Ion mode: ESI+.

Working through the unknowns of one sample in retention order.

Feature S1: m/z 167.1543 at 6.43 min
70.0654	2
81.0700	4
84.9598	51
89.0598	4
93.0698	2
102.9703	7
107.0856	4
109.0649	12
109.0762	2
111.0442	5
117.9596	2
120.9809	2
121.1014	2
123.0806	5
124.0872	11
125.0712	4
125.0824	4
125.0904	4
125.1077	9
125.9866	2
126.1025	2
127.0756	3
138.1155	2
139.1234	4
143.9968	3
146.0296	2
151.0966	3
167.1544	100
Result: Tentative composition C10H19N2+. The call may need more than this one scan.

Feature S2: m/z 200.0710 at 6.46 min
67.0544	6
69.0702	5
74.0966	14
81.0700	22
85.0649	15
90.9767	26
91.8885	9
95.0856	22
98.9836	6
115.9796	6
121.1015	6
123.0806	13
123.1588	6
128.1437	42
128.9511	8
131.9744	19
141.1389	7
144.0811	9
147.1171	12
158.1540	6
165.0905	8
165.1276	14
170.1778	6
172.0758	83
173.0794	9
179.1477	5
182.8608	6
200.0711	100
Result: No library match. No formula scored well. Neutral losses: CO to 172.0758. Low-mass fragments fit 144.0811 C10H10N+, 123.0806 C8H11O+, 121.1015 C9H13+, 67.0544 C5H7+.

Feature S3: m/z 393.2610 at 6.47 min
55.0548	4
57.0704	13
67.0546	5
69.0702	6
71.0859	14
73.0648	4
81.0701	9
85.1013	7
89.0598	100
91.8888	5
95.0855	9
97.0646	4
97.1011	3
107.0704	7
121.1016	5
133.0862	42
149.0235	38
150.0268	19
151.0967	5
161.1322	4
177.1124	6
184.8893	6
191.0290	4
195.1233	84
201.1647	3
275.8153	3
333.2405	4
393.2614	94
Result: C21H38NaO5+; most likely C21H38O5 as [M+Na]+. No structure assigned.
Fragment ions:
  57.0704 C4H9+
  67.0546 C5H7+
  69.0702 C5H9+
  71.0859 C5H11+
  81.0701 C6H9+
  85.1013 C6H13+
  95.0855 C7H11+
  97.0646 C6H9O+
  107.0704 C4H11O3+
  121.1016 C9H13+
  151.0967 C6H15O4+
  195.1233 C8H19O5+
  393.2614 C21H38NaO5+ precursor

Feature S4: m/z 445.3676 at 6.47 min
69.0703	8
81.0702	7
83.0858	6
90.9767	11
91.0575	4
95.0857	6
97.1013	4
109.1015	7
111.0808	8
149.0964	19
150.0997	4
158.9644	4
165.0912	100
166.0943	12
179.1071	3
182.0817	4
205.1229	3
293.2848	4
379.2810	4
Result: C29H49O3+; most likely C29H48O3 as [M+H]+. No structure assigned. Likely class: Prenol lipids.
Possible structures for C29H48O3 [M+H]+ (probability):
  0.06 Cc1c(C)c2c(c(C)c1O)CC(=O)C(C)(CCCC(C)CCCC(C)CCCC(C)C)O2
  0.03 Cc1c(C)c2c(c(C)c1O)CCC(C)(CCCC(C)CCCC(C)CCCC(C)C=O)O2 (in silico)
  0.03 Cc1c(C)c2c(c(C)c1O)CCC(C)(C(=O)CCC(C)CCCC(C)CCCC(C)C)O2 (in silico)
  0.88 none of these
Fragment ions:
  69.0703 C5H9+
  81.0702 C6H9+
  83.0858 C6H11+
  95.0857 C7H11+
  109.1015 C8H13+
  111.0808 C7H11O+
  149.0964 C10H13O+
  165.0912 C10H13O2+
  293.2848 C20H37O+

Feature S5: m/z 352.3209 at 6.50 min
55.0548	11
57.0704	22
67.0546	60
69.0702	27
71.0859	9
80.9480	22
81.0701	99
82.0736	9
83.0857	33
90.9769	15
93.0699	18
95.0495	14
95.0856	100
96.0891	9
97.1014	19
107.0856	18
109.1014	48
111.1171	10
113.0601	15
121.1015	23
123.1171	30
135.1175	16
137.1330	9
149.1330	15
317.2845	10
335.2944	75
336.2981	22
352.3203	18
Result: C22H42NO2+; most likely C22H38O2 as [M+NH4]+. No structure assigned. Likely class: Fatty Acyls.
Fragment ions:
  55.0548 C4H7+
  57.0704 C4H9+
  67.0546 C5H7+
  69.0702 C5H9+
  71.0859 C5H11+
  81.0701 C6H9+
  83.0857 C6H11+
  93.0699 C7H9+
  95.0495 C6H7O+
  95.0856 C7H11+
  97.1014 C7H13+
  107.0856 C8H11+
  109.1014 C8H13+
  111.1171 C8H15+
  113.0601 C6H9O2+
  121.1015 C9H13+
  123.1171 C9H15+
  135.1175 C10H15+
  137.1330 C10H17+
  149.1330 C11H17+
  317.2845 C22H37O+
  335.2944 C22H39O2+
  352.3203 C22H42NO2+ precursor

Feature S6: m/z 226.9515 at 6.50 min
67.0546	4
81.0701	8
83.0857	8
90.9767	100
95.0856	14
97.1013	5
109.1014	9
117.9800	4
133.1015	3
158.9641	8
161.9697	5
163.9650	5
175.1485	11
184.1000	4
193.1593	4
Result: Probably not a sample metabolite as such: salt cluster ion, C3HO4F3Na3+.

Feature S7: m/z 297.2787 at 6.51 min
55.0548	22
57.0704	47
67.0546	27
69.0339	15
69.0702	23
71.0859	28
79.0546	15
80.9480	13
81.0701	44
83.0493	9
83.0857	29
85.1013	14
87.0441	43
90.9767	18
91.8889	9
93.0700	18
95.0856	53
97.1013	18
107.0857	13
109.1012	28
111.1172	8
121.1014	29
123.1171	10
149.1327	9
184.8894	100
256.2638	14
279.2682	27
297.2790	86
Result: C19H37O2+; most likely C19H36O2 as [M+H]+. No structure assigned.
Fragment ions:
  55.0548 C4H7+
  57.0704 C4H9+
  67.0546 C5H7+
  69.0339 C4H5O+
  69.0702 C5H9+
  71.0859 C5H11+
  79.0546 C6H7+
  81.0701 C6H9+
  83.0493 C5H7O+
  83.0857 C6H11+
  85.1013 C6H13+
  87.0441 C4H7O2+
  93.0700 C7H9+
  95.0856 C7H11+
  97.1013 C7H13+
  107.0857 C8H11+
  109.1012 C8H13+
  111.1172 C8H15+
  121.1014 C9H13+
  123.1171 C9H15+
  149.1327 C11H17+
  279.2682 C19H35O+
  297.2790 C19H37O2+ precursor

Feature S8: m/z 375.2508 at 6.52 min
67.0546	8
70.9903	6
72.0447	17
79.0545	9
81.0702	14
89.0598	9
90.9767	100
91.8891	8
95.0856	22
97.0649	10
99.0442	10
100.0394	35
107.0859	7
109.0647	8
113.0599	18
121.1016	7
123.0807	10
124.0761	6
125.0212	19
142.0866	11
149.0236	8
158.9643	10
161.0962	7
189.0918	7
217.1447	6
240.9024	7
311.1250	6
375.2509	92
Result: Tentative composition C21H36NaO4+. This scan alone may not settle the call.

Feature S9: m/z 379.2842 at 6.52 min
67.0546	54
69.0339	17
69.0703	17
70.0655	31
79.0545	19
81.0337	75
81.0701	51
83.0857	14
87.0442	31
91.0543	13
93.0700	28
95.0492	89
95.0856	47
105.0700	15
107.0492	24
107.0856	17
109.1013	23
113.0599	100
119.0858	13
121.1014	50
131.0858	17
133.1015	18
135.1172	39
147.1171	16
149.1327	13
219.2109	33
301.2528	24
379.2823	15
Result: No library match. No formula scored well. Low-mass fragments fit 149.1327 C11H17+, 147.1171 C11H15+, 135.1172 C10H15+, 133.1015 C10H13+, 131.0858 C10H11+, 121.1014 C9H13+, 119.0858 C9H11+, 113.0599 C6H9O2+, 109.1013 C8H13+, 107.0856 C8H11+, 107.0492 C7H7O+, 105.0700 C8H9+, 95.0856 C7H11+, 95.0492 C6H7O+, 93.0700 C7H9+, 91.0543 C7H7+, 87.0442 C4H7O2+, 83.0857 C6H11+, 81.0701 C6H9+, 81.0337 C5H5O+, 79.0545 C6H7+, 70.0655 C4H8N+, 69.0703 C5H9+, 69.0339 C4H5O+, 67.0546 C5H7+. Possible markers: 70.0655 (proline immonium).

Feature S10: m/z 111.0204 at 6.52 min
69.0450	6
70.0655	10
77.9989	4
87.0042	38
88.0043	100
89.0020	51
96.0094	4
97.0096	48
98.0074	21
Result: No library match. No formula scored well.

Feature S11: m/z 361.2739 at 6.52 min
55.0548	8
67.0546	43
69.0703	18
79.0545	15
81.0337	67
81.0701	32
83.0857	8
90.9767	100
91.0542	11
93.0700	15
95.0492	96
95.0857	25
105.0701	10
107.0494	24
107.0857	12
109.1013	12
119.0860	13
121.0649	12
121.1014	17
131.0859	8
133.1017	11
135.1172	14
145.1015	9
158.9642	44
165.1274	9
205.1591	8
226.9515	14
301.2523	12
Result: Ion formula C23H37O3+; adduct and structure open.
Fragment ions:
  55.0548 C4H7+
  67.0546 C5H7+
  69.0703 C5H9+
  79.0545 C6H7+
  81.0337 C5H5O+
  81.0701 C6H9+
  83.0857 C6H11+
  91.0542 C7H7+
  93.0700 C7H9+
  95.0492 C6H7O+
  95.0857 C7H11+
  105.0701 C8H9+
  107.0494 C7H7O+
  107.0857 C8H11+
  109.1013 C8H13+
  119.0860 C9H11+
  121.0649 C8H9O+
  121.1014 C9H13+
  131.0859 C10H11+
  133.1017 C10H13+
  135.1172 C10H15+
  145.1015 C11H13+
  165.1274 C11H17O+
  205.1591 C14H21O+
  301.2523 C21H33O+

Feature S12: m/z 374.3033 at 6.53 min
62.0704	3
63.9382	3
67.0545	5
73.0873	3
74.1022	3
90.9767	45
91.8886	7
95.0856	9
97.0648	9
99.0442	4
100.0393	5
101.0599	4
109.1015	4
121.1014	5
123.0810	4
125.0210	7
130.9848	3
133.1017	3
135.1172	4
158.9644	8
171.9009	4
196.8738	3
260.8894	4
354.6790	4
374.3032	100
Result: Ion formula C22H41NNaO2+; adduct and structure open. This ion alone may not settle the call.

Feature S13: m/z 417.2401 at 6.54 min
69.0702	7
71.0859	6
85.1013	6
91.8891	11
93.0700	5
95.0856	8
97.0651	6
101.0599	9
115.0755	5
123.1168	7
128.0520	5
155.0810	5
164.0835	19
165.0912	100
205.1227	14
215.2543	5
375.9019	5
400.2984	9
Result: Tentative composition C23H38KO4+. This ion alone may not settle the call.
Fragment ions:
  69.0702 C5H9+
  71.0859 C5H11+
  85.1013 C6H13+
  93.0700 C7H9+
  95.0856 C7H11+
  97.0651 C6H9O+
  101.0599 C5H9O2+
  115.0755 C6H11O2+
  123.1168 C9H15+
  164.0835 C10H12O2+•
  165.0912 C10H13O2+
  205.1227 C13H17O2+

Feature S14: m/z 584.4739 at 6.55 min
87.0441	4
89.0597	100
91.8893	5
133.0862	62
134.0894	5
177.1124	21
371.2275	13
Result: Tentatively CCCCCCCCCCCCCCOCCOCCOCCOCCOCCOCCOCCOCCO or a related isomer (C30H62O9, [M+NH4]+). Likely class: Organooxygen compounds.
Possible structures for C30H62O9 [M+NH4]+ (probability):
  0.59 CCCCCCCCCCCCCCOCCOCCOCCOCCOCCOCCOCCOCCO
  0.41 none of these
Fragment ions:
  87.0441 C4H7O2+
  89.0597 C4H9O2+
  133.0862 C6H13O3+
  177.1124 C8H17O4+
  371.2275 C16H35O9+

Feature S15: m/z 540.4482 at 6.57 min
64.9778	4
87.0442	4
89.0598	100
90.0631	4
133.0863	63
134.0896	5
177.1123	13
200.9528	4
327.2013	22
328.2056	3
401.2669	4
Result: Tentatively CCCCCCCCCCCCCCOCCOCCOCCOCCOCCOCCOCCO or a related isomer (C28H58O8, [M+NH4]+). Likely class: Organooxygen compounds.
Possible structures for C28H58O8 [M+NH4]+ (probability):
  0.59 CCCCCCCCCCCCCCOCCOCCOCCOCCOCCOCCOCCO
  0.41 none of these
Fragment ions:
  327.2013 C14H31O8+
